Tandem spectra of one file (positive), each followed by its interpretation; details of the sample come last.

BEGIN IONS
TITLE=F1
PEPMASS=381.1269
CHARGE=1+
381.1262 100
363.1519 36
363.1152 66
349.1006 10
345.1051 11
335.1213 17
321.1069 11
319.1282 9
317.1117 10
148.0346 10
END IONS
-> Ion formula probably C17H21N2O8+. This scan alone may not settle the call. tR 122 s.
Fragment ions: 381.1262 C17H21N2O8+ precursor; 363.1152 C17H19N2O7+; 349.1006 C16H17N2O7+; 345.1051 C17H17N2O6+; 335.1213 C16H19N2O6+

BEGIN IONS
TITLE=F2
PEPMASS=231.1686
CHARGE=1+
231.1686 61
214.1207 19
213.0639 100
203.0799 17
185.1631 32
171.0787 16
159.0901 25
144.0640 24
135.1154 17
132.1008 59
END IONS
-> Ion formula probably C11H23N2O3+. This scan alone may not settle the call. tR 124 s.

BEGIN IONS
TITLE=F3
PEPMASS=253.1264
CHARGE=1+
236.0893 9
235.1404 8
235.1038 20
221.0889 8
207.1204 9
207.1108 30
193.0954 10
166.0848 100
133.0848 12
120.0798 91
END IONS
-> Low-mass fragments fit 166.0848 C9H12NO2+, 133.0848 C6H13O3+. tR 124 s.

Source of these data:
Listed for the study as a whole: Synechococcus, environmental samples
Mass spectrometer: Orbitrap Fusion
Preparation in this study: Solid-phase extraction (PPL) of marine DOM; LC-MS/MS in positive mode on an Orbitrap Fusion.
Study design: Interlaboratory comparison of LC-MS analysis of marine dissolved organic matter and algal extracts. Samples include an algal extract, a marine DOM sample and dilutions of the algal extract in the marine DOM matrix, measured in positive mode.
Material: algal extract diluted in marine DOM
Method: positive mode MS2, Orbitrap Fusion
Title: DOM Interlab-LCMS 2021 - lab20
Accession: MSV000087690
